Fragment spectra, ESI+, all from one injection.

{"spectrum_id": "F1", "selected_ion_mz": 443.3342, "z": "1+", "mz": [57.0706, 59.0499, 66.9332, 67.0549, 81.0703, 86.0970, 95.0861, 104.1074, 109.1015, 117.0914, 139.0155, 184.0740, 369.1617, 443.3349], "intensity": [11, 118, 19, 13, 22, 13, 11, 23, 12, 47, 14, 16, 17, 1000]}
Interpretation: By mass alone: 117.0914 C6H13O2+, 109.1015 C8H13+, 104.1074 C5H14NO+, 95.0861 C7H11+, 86.0970 C5H12N+, 81.0703 C6H9+, 67.0549 C5H7+, 59.0499 C3H7O+, 57.0706 C4H9+. Often a marker: 104.1074 (choline); isomers are possible. No confident formula. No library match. Observed at 23.9 min.

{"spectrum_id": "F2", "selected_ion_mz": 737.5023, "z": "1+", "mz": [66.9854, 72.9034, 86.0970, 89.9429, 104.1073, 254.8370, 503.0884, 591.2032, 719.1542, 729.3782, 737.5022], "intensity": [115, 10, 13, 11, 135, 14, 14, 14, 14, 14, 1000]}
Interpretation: Best ion formula, uncertain: C36H74NaO13+. This ion alone may not settle the call. Observed at 23.9 min.

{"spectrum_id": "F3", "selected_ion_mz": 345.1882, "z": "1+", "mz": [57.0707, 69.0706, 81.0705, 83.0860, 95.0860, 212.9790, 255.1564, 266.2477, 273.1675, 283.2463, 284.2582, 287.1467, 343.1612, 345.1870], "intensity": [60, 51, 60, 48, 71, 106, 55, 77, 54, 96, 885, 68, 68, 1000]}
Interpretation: By mass alone: 95.0860 C7H11+, 83.0860 C6H11+, 81.0705 C6H9+, 69.0706 C5H9+. No confident formula. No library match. Observed at 24.1 min.

{"spectrum_id": "F4", "selected_ion_mz": 468.3456, "z": "1+", "mz": [57.0706, 59.0500, 71.0861, 85.1017, 86.0971, 87.0446, 89.0603, 101.0602, 104.1074, 105.1106, 125.0003, 133.0860, 184.0733, 315.1297], "intensity": [51, 74, 34, 30, 48, 16, 119, 198, 1000, 31, 17, 58, 146, 66], "ann": ["C4H9+", "C3H7O+", "", "", "C5H12N+", "", "", "C5H9O2+", "C5H14NO+", "", "", "", "C5H15NO4P+", ""]}
Interpretation: Likely the lipid LPC O-15:0 (C23H50NO6P, [M+H]+). Confidence 0.86. Observed at 24.1 min.

{"spectrum_id": "F5", "selected_ion_mz": 541.3951, "z": "1+", "mz": [57.0343, 57.0707, 59.0499, 71.0864, 86.0971, 89.0602, 101.0602, 104.1075, 117.0914, 123.1174, 184.0736, 240.1002, 461.2386, 478.3288], "intensity": [80, 34, 1000, 36, 89, 139, 207, 282, 224, 26, 128, 27, 29, 33], "ann": ["C3H5O+", "", "C3H7O+", "", "", "C4H9O2+", "C5H9O2+", "", "C6H13O2+", "", "C9H12O4+•", "", "", ""]}
Interpretation: [M+H]+ of C27H56O10; probably PPG (9), CC(O)COC(C)COC(C)COC(C)COC(C)COC(C)COC(C)COC(C)COC(C)CO or a near isomer. Class: Organooxygen compounds. Confidence 0.78. Observed at 24.2 min.
Chance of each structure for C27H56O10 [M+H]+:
PPG (9), CC(O)COC(C)COC(C)COC(C)COC(C)COC(C)COC(C)COC(C)COC(C)CO 0.38
other 0.62

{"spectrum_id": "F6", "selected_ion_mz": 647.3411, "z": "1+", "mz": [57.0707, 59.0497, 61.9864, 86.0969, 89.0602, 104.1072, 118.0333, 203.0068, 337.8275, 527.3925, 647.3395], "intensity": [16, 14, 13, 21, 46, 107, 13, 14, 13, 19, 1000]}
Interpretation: By mass alone: 104.1072 C5H14NO+, 89.0602 C4H9O2+, 86.0969 C5H12N+, 59.0497 C3H7O+. Often a marker: 104.1072 (choline), 89.0602 (polyethylene glycol unit), 86.0969 (leucine or isoleucine immonium); isomers are possible. No confident formula. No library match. Observed at 23.9 min.

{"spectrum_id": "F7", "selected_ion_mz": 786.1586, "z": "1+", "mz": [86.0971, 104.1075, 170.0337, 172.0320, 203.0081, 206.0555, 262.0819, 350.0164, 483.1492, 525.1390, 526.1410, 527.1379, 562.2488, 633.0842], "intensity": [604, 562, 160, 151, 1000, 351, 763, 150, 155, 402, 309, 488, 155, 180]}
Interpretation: By mass alone: 104.1075 C5H14NO+, 86.0971 C5H12N+. Often a marker: 104.1075 (choline); isomers are possible. No confident formula. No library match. Observed at 23.9 min.

{"spectrum_id": "F8", "selected_ion_mz": 643.5173, "z": "1+", "mz": [57.0707, 59.0499, 81.0706, 89.0601, 104.1075, 109.1019, 117.0919, 262.2532, 280.2632, 345.8204, 500.4828, 501.4872, 518.4950, 518.8412], "intensity": [56, 240, 107, 366, 333, 67, 56, 646, 288, 50, 1000, 97, 216, 59], "ann": ["C4H9+", "C3H7O+", "C6H9+", "", "C5H14NO+", "C8H13+", "C6H13O2+", "C18H32N+", "", "", "C34H62NO+", "", "C34H64NO2+", ""]}
Interpretation: [M+H]+ of C36H71N2O5P; a weak lead is CCCCCCCCCC=CCCC=CC(O)C(COP(=O)(O)CCN)NC(=O)CCCCCCCCCCCCCCC or something close to it. Confidence 0.51. Observed at 24.1 min.
Chance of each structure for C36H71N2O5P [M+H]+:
CCCCCCCCCC=CCCC=CC(O)C(COP(=O)(O)CCN)NC(=O)CCCCCCCCCCCCCCC 0.36
other 0.64

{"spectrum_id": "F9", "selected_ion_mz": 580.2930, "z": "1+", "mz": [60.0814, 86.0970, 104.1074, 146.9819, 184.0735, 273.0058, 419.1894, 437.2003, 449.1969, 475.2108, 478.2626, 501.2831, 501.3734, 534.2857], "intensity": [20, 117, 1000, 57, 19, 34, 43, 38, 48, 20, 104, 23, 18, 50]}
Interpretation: By mass alone: 104.1074 C5H14NO+, 86.0970 C5H12N+. Often a marker: 104.1074 (choline); isomers are possible. No confident formula. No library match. Observed at 23.9 min.

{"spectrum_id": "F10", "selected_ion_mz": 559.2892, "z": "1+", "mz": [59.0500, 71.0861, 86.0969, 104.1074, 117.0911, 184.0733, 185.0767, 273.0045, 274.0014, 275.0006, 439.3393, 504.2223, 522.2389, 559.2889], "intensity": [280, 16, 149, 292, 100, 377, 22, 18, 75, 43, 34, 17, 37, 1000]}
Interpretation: By mass alone: 117.0911 C6H13O2+, 104.1074 C5H14NO+, 86.0969 C5H12N+. Often a marker: 104.1074 (choline); isomers are possible. No confident formula. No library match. Observed at 24.0 min.

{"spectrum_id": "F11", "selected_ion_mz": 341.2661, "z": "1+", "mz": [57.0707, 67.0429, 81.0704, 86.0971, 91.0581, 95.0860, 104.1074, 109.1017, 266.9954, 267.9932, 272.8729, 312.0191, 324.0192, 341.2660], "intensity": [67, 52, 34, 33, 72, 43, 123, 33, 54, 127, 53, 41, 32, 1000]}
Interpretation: By mass alone: 109.1017 C8H13+, 104.1074 C5H14NO+, 95.0860 C7H11+, 86.0971 C5H12N+, 81.0704 C6H9+, 57.0707 C4H9+. Often a marker: 104.1074 (choline), 86.0971 (leucine or isoleucine immonium); isomers are possible. No confident formula. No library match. Observed at 23.9 min.

{"spectrum_id": "F12", "selected_ion_mz": 843.5227, "z": "1+", "mz": [59.0648, 104.1072, 150.9514, 188.1167, 203.8341, 250.0547, 341.7313, 541.2480, 640.0267, 711.4798, 843.5229], "intensity": [14, 125, 14, 17, 15, 14, 14, 17, 15, 31, 1000], "ann": ["", "C5H14NO+", "", "", "", "", "", "", "", "C38H67N2O10+", "C43H75N2O14+ (precursor)"]}
Interpretation: Best ion formula, uncertain: C43H75N2O14+. Confidence 0.66. Observed at 24.0 min.
Chance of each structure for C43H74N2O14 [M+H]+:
Spiramycin, COC1C(O)CC(=O)OC(C)CC=CC=CC(OC2CCC(N(C)C)C(C)O2)C(C)CC(CC=O)C1OC1OC(C)C(OC2CC(C)(O)C(O)C(C)O2)C(N(C)C)C1O 0.21
other 0.79

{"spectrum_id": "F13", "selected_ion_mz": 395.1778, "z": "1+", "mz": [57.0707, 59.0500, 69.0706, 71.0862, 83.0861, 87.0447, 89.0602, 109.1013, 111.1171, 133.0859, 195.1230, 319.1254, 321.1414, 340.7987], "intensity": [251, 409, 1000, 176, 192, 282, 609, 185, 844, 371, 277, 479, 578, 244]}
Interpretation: By mass alone: 111.1171 C8H15+, 109.1013 C8H13+, 89.0602 C4H9O2+, 87.0447 C4H7O2+, 83.0861 C6H11+, 71.0862 C5H11+, 69.0706 C5H9+, 59.0500 C3H7O+, 57.0707 C4H9+. Often a marker: 89.0602 (polyethylene glycol unit); isomers are possible. Ranked ion formulas (unconfirmed): C14H27N4O9+ 0.13. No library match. Observed at 24.0 min.

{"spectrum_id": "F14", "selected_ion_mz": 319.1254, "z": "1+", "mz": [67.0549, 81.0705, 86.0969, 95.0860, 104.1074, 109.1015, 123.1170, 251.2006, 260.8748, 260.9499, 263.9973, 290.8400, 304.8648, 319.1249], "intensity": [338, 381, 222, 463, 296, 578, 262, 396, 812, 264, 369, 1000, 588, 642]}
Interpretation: By mass alone: 123.1170 C9H15+, 109.1015 C8H13+, 104.1074 C5H14NO+, 95.0860 C7H11+, 86.0969 C5H12N+, 81.0705 C6H9+, 67.0549 C5H7+. Often a marker: 104.1074 (choline), 86.0969 (leucine or isoleucine immonium); isomers are possible. No confident formula. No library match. Observed at 23.9 min.

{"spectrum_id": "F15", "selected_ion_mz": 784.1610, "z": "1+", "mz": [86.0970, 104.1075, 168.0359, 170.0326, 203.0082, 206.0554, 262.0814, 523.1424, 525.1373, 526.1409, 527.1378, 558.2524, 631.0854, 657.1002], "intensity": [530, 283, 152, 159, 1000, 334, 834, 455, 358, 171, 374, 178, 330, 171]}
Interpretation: By mass alone: 104.1075 C5H14NO+, 86.0970 C5H12N+. Often a marker: 104.1075 (choline), 86.0970 (leucine or isoleucine immonium); isomers are possible. No confident formula. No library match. Observed at 24.0 min.

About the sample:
Source: Bathymodiolus puteoserpentis
Instrument: Q Exactive
Preparation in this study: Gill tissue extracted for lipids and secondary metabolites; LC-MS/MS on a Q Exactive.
Material: gill tissue
Dataset: Bathymodiolus comp
